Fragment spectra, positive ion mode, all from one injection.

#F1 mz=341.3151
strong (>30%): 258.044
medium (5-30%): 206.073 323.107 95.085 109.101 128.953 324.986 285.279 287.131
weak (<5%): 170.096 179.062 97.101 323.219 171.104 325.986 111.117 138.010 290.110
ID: Small ions: 109.101 C8H13+, 95.085 C7H11+. No confident formula. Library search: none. RT = 9.3 min

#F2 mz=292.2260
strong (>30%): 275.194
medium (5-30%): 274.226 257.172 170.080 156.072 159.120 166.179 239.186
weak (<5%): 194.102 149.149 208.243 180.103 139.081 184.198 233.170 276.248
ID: Ion formula C18H30NO2+; adduct and structure open. This scan alone may not settle the call. Much of the strong signal is not assigned to this ion. RT = 9.8 min

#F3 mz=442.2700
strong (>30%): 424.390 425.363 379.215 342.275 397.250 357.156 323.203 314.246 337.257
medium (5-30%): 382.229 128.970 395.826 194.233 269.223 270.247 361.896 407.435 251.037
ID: Losses from the precursor: CH3NO to 397.250. No confident formula. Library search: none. RT = 10.6 min

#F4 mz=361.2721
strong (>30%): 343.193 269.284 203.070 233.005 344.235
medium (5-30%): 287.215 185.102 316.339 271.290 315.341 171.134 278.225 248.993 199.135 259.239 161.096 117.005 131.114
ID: Tentative composition C23H37O3+. Much of the strong signal is not assigned to this ion. RT = 12.1 min

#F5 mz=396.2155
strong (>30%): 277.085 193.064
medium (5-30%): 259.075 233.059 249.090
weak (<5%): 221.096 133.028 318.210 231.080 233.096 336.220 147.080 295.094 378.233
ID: Ranked ion formulas (unconfirmed): C24H30NO4+, score 0.18. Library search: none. RT = 12.3 min

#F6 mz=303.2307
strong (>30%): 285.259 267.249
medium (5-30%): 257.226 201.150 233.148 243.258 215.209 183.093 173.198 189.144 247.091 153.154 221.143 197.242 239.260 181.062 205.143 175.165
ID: Losses from the precursor: CH2O2 to 257.226. Tentative composition C20H31O2+. Much of the strong signal is not assigned to this ion. RT = 12.9 min

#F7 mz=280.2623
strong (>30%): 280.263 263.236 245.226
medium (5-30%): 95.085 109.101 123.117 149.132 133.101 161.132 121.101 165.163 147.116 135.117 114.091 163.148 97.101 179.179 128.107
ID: Losses from the precursor: NH3 to 263.236, H2O + NH3 to 245.226. Fragments: 263.236 C18H31O+, 245.226 C18H29+. Tentatively the lipid FA 18:2 amide (C18H33NO, [M+H]+). Estimated probability 0.68. RT = 13.6 min

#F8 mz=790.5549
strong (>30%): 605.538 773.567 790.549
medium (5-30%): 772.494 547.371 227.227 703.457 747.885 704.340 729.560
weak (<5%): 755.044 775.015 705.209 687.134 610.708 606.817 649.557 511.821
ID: Tentative composition C42H81NO10P+. This scan alone may not settle the call. Estimated probability 0.70. RT = 13.8 min

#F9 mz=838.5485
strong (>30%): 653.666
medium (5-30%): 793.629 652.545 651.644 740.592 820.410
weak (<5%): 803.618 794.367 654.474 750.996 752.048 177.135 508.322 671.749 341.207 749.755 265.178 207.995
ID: Tentative composition C46H79NO10P+. The selected precursor is its M+2 isotope peak. RT = 14.3 min

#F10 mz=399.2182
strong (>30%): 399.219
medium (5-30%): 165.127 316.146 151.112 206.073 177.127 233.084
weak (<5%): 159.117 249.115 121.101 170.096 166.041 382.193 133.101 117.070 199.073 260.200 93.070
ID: Small ions: 170.096 C12H12N+, 165.127 C11H17O+, 159.117 C12H15+, 151.112 C10H15O+, 121.101 C9H13+. Ranked ion formulas (unconfirmed): C24H32ClN2O+, score 0.77. Top candidate: [M+H]+ of C24H31ClN2O. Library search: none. RT = 15.5 min

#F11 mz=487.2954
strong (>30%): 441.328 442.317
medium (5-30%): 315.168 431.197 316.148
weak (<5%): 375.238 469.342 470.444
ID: Tentative composition C29H44O4P+. This scan alone may not settle the call. Much of the strong signal is not assigned to this ion. RT = 16.5 min

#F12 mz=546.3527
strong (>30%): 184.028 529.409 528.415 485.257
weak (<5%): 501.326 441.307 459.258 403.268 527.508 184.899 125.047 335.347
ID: Ion formula C28H53NO7P+; adduct and structure open. This scan alone may not settle the call. Much of the strong signal is not assigned to this ion. RT = 16.6 min

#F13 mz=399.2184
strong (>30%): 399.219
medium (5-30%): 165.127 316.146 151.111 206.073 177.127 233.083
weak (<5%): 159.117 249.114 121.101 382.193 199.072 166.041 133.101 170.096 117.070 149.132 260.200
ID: Ranked ion formulas (unconfirmed): C24H32ClN2O+, score 0.74. Top candidate: [M+H]+ of C24H31ClN2O. If C24H32ClN2O+: assigned ions: 316.146 C19H23ClNO+, 165.127 C11H17O+, 151.111 C10H15O+. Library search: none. RT = 16.7 min

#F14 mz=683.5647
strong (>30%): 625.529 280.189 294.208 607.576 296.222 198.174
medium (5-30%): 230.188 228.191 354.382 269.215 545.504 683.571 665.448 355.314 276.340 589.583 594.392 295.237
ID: Ranked ion formulas (unconfirmed): C41H76N2NaO4+, score 0.28. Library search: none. RT = 17.1 min

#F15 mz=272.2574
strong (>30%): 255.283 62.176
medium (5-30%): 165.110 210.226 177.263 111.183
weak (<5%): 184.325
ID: Ion formula C16H34NO2+; adduct and structure open. Much of the strong signal is not assigned to this ion. RT = 17.2 min

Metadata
Sample origin: Mus musculus
MS platform: LTQ Orbitrap Velos
This injection: material: brain cortex; extract: MPLEx chloroform/methanol, lipid phase; method: LC-MS/MS lipidomics, positive mode, C18 150 mm; strain: C57BL/6J; time: 4 days; treatment: West Nile virus E218A mutant
Title: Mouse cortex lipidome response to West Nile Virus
